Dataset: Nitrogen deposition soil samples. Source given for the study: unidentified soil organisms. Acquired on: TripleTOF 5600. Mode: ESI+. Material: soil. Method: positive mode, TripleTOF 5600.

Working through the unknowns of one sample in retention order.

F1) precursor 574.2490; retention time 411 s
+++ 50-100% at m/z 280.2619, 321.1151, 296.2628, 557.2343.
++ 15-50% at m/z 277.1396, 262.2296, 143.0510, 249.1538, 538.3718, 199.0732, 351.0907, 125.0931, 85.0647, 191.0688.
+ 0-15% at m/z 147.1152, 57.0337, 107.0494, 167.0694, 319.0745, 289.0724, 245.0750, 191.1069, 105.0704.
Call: Fragments with one fitting formula: 107.0494 C7H7O+, 105.0704 C8H9+, 57.0337 C3H5O+.

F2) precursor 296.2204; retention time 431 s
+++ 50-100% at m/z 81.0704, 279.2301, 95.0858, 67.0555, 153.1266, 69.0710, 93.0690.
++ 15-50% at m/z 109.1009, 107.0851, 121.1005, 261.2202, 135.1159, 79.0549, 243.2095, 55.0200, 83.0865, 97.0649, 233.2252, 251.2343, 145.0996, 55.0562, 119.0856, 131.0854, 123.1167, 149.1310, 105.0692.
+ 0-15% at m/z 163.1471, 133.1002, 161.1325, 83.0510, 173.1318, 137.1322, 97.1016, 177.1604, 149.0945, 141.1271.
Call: Fragments with one fitting formula: 161.1325 C12H17+, 137.1322 C10H17+, 123.1167 C9H15+, 121.1005 C9H13+, 119.0856 C9H11+, 109.1009 C8H13+, 107.0851 C8H11+, 105.0692 C8H9+, 97.1016 C7H13+, 95.0858 C7H11+, 83.0865 C6H11+, 81.0704 C6H9+, 79.0549 C6H7+.

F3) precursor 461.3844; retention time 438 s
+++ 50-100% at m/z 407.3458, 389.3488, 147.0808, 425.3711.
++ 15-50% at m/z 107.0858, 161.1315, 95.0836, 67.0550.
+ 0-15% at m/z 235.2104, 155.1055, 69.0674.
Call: Fragments with one fitting formula: 107.0858 C8H11+, 67.0550 C5H7+.

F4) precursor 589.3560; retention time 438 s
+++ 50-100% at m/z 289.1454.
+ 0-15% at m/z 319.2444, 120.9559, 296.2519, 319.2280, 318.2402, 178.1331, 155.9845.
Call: Tentative composition C34H51O8+. The selected precursor is its M+2 isotope peak.

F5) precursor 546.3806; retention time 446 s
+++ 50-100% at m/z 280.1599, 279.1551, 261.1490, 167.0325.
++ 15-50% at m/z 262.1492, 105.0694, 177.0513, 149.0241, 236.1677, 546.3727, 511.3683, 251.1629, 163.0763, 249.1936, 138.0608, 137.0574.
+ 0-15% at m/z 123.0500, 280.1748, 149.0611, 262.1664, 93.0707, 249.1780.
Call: Fragments with one fitting formula: 105.0694 C8H9+, 93.0707 C7H9+.

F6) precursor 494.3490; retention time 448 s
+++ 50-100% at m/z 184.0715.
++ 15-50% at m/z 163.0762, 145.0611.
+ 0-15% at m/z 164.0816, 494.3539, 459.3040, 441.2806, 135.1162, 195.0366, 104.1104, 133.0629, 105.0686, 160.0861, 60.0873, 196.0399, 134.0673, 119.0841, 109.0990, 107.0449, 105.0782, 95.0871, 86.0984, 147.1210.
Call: Fragments with one fitting formula: 160.0861 C9H10N3+, 135.1162 C10H15+.

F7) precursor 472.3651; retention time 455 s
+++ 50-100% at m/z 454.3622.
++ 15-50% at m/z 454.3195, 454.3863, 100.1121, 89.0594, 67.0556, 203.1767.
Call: Fragments with one fitting formula: 100.1121 C6H14N+, 89.0594 C4H9O2+. Possible markers: 89.0594 (polyethylene glycol unit).

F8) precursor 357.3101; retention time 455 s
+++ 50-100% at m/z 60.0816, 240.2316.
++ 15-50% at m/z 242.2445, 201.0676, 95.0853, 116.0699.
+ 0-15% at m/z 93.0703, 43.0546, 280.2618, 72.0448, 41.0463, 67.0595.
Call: Tentative composition C20H41N2O3+. (p = 0.59).
Peak assignments: m/z 43.0546 C3H7+; m/z 60.0816 C3H10N+; m/z 72.0448 C3H6NO+; m/z 93.0703 C7H9+; m/z 95.0853 C7H11+; m/z 116.0699 C5H10NO2+; m/z 240.2316 C15H30NO+; m/z 280.2618 C18H34NO+ (C2H7NO2 lost)
Chance of each structure: [1-carboxy-2-(dodecanoylamino)butyl]-trimethylazanium, CCCCCCCCCCCC(=O)NC(CC)C(C(=O)[O-])[N+](C)(C)C as [M+H]+, p=0.12; 17-oxo-17-(propylamino)heptadec-11-enoic acid, CCCNC(=O)CCCCC=CCCCCCCCCCC(=O)O as [M+NH4]+, p=0.03; something else, p=0.85

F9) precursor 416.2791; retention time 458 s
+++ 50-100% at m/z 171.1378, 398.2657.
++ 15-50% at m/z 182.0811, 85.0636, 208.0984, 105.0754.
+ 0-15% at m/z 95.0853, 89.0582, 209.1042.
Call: Likely Piericidin-A1-CD, CC=C(C)C(O)C(C)C=C(C)C=CCC(C)=CCc1[nH]c(OC)c(OC)c(=O)c1C or a close isomer (C25H37NO4, [M+H]+). This scan alone may not settle the call. (p = 0.71).
Peak assignments: m/z 95.0853 C7H11+; m/z 171.1378 C10H19O2+; m/z 182.0811 C9H12NO3+
Chance of each structure for C25H37NO4 [M+H]+: Piericidin-A1-CD, CC=C(C)C(O)C(C)C=C(C)C=CCC(C)=CCc1[nH]c(OC)c(OC)c(=O)c1C, p=0.33; CC=C(C)C(O)C(C)C=CC(C)=CCC(C)=CCc1[nH]c(OC)c(OC)c(=O)c1C, p=0.06; COc1[nH]c(CC=C(C)CC=CC(C)=CC(C)C=C(C)C(C)O)c(C)c(=O)c1OC, p=0.05; CC=CC(OC)C(C)C=C(C)C=CCC(C)=CCc1[nH]c(OC)c(OC)c(=O)c1C, p=0.05; something else, p=0.51

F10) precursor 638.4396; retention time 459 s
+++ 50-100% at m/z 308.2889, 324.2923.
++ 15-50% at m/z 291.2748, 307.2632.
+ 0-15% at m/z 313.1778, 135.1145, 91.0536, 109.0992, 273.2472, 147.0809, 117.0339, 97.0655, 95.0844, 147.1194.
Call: Fragments with one fitting formula: 97.0655 C6H9O+, 91.0536 C7H7+.

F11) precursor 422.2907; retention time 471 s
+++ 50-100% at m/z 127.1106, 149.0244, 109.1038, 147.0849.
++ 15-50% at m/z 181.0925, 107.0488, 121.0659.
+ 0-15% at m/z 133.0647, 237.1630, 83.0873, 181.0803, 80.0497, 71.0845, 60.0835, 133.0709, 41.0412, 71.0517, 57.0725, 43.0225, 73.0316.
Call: Fragments with one fitting formula: 80.0497 C5H6N+, 71.0845 C5H11+.

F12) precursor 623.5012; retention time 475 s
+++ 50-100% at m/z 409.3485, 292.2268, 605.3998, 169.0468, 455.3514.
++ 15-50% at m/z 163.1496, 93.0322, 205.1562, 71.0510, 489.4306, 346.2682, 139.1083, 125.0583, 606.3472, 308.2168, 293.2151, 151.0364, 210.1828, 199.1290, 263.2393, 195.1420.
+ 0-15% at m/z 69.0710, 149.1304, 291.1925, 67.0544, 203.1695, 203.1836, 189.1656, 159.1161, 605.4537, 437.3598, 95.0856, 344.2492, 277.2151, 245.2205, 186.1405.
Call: Fragments with one fitting formula: 159.1161 C12H15+, 95.0856 C7H11+, 67.0544 C5H7+.

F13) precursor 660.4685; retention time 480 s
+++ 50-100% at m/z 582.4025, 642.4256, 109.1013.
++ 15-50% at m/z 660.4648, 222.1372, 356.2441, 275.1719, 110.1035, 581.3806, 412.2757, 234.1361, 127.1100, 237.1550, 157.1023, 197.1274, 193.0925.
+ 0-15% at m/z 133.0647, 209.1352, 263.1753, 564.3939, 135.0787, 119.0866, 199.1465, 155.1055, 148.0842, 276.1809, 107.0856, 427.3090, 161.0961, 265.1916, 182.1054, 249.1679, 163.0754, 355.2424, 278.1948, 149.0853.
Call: Fragments with one fitting formula: 109.1013 C8H13+, 107.0856 C8H11+.

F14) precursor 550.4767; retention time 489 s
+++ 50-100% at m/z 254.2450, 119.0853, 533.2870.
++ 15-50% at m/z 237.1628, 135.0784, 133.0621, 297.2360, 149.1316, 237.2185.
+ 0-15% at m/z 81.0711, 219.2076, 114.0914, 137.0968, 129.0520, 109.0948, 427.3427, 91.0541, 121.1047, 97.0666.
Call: Fragments with one fitting formula: 149.1316 C11H17+, 137.0968 C9H13O+, 119.0853 C9H11+, 91.0541 C7H7+.

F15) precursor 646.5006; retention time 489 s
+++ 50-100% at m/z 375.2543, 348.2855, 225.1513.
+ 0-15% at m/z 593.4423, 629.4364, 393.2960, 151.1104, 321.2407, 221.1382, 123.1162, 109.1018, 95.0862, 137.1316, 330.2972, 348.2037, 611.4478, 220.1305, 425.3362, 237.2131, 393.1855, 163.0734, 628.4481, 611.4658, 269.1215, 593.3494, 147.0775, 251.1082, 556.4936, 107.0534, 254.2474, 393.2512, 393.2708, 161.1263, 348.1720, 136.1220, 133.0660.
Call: Fragments with one fitting formula: 123.1162 C9H15+, 109.1018 C8H13+, 95.0862 C7H11+.

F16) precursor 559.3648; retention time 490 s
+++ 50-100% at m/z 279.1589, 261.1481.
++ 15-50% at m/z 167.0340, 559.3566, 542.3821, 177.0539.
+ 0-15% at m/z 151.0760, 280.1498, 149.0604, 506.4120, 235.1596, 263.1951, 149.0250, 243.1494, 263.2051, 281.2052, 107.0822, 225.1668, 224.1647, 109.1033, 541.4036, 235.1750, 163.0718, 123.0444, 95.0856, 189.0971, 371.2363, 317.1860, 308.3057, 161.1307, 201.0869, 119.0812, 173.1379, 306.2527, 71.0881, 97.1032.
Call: Tentative composition C33H51O7+. (p = 0.63).
Peak assignments: m/z 95.0856 C7H11+; m/z 123.0444 C7H7O2+; m/z 149.0604 C9H9O2+; m/z 151.0760 C9H11O2+; m/z 167.0340 C8H7O4+; m/z 177.0539 C10H9O3+; m/z 261.1481 C16H21O3+; m/z 279.1589 C16H23O4+; m/z 559.3566 precursor
